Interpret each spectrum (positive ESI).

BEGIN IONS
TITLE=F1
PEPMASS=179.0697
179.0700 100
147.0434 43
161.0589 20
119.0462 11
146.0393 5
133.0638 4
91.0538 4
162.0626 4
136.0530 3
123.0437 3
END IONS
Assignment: Tentatively Coniferyl aldehyde, COc1cc(C=CC=O)ccc1O (C10H10O3, [M+H]+). This scan alone may not settle the call. It comes off at 2.8 min.
Fragment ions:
179.0700 C10H11O3+ precursor
161.0589 C10H9O2+ (loss of H2O)
147.0434 C9H7O2+ (loss of CH4O)
133.0638 C9H9O+ (loss of CH2O2)
123.0437 C7H7O2+ (loss of C3H4O)
91.0538 C7H7+ (loss of C3H4O3)
Ranked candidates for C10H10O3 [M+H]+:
Coniferyl aldehyde, COc1cc(C=CC=O)ccc1O, p=66%
3-(3-hydroxy-4-methoxyphenyl)prop-2-enal, COc1ccc(C=CC=O)cc1O, p=4%
other, p=30%

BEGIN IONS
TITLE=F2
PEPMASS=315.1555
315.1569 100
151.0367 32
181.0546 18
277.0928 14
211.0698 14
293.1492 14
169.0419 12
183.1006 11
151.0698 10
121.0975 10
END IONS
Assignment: Best ion formula, uncertain: C17H24NaO4+. This scan alone may not settle the call. It comes off at 2.8 min.

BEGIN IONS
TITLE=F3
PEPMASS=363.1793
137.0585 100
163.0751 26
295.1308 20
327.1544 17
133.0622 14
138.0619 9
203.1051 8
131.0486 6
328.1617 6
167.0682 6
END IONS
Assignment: [M+H]+ of C20H26O6; a weak lead is Secoisolariciresinol, COc1cc(CC(CO)C(CO)Cc2ccc(O)c(OC)c2)ccc1O or something close to it. This scan alone may not settle the call. It comes off at 2.8 min.
Fragment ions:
295.1308 C19H19O3+ (loss of CH8O3)
203.1051 C13H15O2+ (loss of C7H12O4)
163.0751 C10H11O2+
137.0585 C8H9O2+
131.0486 C9H7O+
Ranked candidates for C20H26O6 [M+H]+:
Secoisolariciresinol, COc1cc(CC(CO)C(CO)Cc2ccc(O)c(OC)c2)ccc1O, p=32%
Tetrahydrodehydrodiconiferyl alcohol, COc1cc(CC(CO)c2cc(CCCO)cc(OC)c2O)ccc1O, p=11%
COc1cc(CC(CO)C(CO)Cc2ccc(O)c(CO)c2)ccc1O, p=6%
other, p=51%

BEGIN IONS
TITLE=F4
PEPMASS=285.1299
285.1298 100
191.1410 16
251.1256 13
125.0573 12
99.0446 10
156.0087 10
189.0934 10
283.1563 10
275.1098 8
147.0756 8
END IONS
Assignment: Best ion formula, uncertain: C12H22NaO6+. This ion alone may not settle the call. It comes off at 2.9 min.

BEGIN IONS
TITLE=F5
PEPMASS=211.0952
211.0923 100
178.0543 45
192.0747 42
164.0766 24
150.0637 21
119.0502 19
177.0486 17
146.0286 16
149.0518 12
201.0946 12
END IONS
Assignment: Best ion formula, uncertain: C9H16NaO4+. This scan alone may not settle the call. It comes off at 2.9 min.

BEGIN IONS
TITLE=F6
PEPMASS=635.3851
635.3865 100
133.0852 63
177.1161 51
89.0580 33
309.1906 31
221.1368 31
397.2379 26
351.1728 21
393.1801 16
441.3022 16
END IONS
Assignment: Best ion formula, uncertain: C28H59O15+. This scan alone may not settle the call. It comes off at 2.9 min.

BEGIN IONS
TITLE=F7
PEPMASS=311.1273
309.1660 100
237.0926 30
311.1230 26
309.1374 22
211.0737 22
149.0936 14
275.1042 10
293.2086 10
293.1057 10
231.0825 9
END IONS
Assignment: Ion formula C19H19O4+; adduct and structure open. This scan alone may not settle the call. Much of the strong signal is not assigned to this ion. It comes off at 2.9 min.

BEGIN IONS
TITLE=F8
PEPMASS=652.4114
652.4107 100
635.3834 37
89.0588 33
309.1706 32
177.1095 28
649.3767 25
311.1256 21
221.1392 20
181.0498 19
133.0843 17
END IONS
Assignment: Best ion formula, uncertain: C28H62NO15+. It comes off at 2.9 min.

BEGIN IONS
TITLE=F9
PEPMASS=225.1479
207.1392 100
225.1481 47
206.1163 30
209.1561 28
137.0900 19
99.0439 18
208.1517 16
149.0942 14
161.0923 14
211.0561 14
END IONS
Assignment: Ion formula C13H21O3+; adduct and structure open. This scan alone may not settle the call. It comes off at 2.9 min.

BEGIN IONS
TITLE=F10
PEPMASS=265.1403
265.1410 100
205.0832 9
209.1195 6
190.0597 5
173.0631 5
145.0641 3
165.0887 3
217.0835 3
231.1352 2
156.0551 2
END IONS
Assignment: Best ion formula, uncertain: C13H22NaO4+. This scan alone may not settle the call. It comes off at 2.9 min.

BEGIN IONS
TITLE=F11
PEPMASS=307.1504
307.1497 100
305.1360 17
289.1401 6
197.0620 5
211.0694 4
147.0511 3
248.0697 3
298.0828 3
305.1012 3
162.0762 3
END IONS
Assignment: Best ion formula, uncertain: C15H24NaO5+. This scan alone may not settle the call. It comes off at 2.9 min.

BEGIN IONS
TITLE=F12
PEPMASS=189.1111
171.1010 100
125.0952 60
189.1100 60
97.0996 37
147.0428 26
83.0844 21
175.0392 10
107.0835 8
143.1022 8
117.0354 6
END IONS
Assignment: Mass differences fit H2O to 171.1010, CH2O2 + H2O to 125.0952. Low-mass fragments fit 171.1010 C9H15O3+. It comes off at 2.9 min.

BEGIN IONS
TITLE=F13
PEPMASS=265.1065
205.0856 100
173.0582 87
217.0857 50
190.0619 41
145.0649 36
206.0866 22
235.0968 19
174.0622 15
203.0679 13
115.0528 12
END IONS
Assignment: Ion formula C14H17O5+; adduct and structure open. This scan alone may not settle the call. It comes off at 2.9 min.
Fragment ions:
235.0968 C13H15O4+ (loss of CH2O)
217.0857 C13H13O3+ (loss of CH4O2)
205.0856 C12H13O3+ (loss of C2H4O2)
190.0619 C11H10O3+•
173.0582 C11H9O2+ (loss of C3H8O3)
145.0649 C10H9O+ (loss of C4H8O4)

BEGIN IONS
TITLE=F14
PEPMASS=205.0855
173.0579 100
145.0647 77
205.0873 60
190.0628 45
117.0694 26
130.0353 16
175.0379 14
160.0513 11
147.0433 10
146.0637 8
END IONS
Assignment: Mass differences fit CH4O to 173.0579, C2H4O2 to 145.0647. Low-mass fragments fit 117.0694 C9H9+. It comes off at 2.9 min.

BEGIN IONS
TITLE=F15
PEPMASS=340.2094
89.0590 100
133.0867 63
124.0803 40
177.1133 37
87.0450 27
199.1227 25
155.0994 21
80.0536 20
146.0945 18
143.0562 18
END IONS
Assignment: Low-mass fragments fit 89.0590 C4H9O2+. Possible markers: 89.0590 (polyethylene glycol unit). It comes off at 3.0 min.

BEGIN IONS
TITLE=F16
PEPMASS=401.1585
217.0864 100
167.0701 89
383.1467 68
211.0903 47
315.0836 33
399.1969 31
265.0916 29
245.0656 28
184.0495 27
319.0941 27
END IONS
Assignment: Ion formula C22H25O7+; adduct and structure open. It comes off at 3.0 min.

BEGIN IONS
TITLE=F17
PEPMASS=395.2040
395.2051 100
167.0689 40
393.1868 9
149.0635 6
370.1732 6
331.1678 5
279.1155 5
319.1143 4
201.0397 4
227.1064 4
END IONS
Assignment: Likely formula C19H32O7 ([M+Na]+, ion C19H32NaO7+). This ion alone may not settle the call. It comes off at 3.0 min.
Fragment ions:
395.2051 C19H32NaO7+ precursor
167.0689 C9H11O3+

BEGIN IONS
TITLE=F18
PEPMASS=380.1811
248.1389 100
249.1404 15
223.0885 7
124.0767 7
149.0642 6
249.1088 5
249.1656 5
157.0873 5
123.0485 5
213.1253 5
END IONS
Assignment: Best ion formula, uncertain: C18H26N3O6+. This scan alone may not settle the call. It comes off at 3.0 min.
Fragment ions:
248.1389 C13H18N3O2+ (loss of C5H8O4)

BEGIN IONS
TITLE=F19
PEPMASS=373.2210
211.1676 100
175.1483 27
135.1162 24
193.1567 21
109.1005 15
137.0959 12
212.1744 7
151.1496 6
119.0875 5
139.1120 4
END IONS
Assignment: [M+H]+ of C19H32O7; a weak lead is CC1=C(CCC(C)OC2OC(CO)C(O)C(O)C2O)C(C)(C)CC(=O)C1 or something close to it. Class: Fatty Acyls. It comes off at 3.0 min.
Fragment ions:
211.1676 C13H23O2+ (loss of C6H10O5)
175.1483 C13H19+ (loss of C6H14O7)
139.1120 C9H15O+
137.0959 C9H13O+
135.1162 C10H15+
109.1005 C8H13+
Ranked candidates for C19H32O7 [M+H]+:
CC1=C(CCC(C)OC2OC(CO)C(O)C(O)C2O)C(C)(C)CC(=O)C1, p=54%
other, p=46%

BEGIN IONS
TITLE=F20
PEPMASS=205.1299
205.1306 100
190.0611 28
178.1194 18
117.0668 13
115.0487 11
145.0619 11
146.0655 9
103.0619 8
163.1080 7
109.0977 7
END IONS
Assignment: Best ion formula, uncertain: C10H18N2NaO+. This scan alone may not settle the call. It comes off at 3.0 min.

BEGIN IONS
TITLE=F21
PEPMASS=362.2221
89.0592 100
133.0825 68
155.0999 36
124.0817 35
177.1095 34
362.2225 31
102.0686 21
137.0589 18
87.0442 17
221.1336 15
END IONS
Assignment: Low-mass fragments fit 89.0592 C4H9O2+, 87.0442 C4H7O2+. Possible markers: 89.0592 (polyethylene glycol unit). It comes off at 3.0 min.

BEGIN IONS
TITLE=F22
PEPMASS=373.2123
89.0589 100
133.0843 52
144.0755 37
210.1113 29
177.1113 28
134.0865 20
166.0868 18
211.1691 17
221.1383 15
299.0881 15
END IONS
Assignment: Best ion formula, uncertain: C21H29N2O4+. It comes off at 3.0 min.

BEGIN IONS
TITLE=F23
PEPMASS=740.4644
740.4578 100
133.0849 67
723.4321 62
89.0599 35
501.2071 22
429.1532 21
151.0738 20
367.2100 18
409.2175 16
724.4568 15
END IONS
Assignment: Best ion formula, uncertain: C32H70NO17+. This scan alone may not settle the call. It comes off at 3.0 min.

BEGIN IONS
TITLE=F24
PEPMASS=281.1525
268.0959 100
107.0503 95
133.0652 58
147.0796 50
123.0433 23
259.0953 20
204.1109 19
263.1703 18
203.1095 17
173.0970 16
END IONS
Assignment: Unassigned. It comes off at 3.0 min.

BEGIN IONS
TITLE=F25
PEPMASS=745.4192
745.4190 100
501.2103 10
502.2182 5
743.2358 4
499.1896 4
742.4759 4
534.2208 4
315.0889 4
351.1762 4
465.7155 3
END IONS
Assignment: Best ion formula, uncertain: C32H66NaO17+. This scan alone may not settle the call. It comes off at 3.0 min.

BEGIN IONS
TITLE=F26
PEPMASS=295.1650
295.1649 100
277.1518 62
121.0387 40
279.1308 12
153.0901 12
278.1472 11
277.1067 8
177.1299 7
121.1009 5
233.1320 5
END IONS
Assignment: Best ion formula, uncertain: C15H23N2O4+. It comes off at 3.0 min.

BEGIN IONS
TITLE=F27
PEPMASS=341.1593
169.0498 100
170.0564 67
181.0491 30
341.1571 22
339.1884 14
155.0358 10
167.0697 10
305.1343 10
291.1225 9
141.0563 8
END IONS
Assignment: Likely formula C17H24O7 ([M+H]+, ion C17H25O7+). This scan alone may not settle the call. It comes off at 3.1 min.
Fragment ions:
341.1571 C17H25O7+ precursor
291.1225 C16H19O5+ (loss of CH6O2)
181.0491 C9H9O4+ (loss of C8H16O3)
170.0564 C8H10O4+•
169.0498 C8H9O4+ (loss of C9H16O3)
167.0697 C9H11O3+ (loss of C8H14O4)

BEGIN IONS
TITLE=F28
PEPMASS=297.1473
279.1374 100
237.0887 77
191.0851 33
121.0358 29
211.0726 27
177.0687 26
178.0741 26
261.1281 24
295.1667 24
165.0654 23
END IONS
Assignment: Ion formula C19H21O3+; adduct and structure open. This scan alone may not settle the call. Much of the strong signal is not assigned to this ion. It comes off at 3.1 min.

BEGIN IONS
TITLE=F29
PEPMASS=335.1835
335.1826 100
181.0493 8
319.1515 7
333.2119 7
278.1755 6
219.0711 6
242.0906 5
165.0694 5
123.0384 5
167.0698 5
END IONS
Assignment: Best ion formula, uncertain: C17H28NaO5+. This scan alone may not settle the call. It comes off at 3.1 min.

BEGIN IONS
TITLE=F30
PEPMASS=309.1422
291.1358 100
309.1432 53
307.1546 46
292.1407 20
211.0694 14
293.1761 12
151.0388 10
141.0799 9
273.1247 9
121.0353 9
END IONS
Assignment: Unknown. It comes off at 3.1 min.
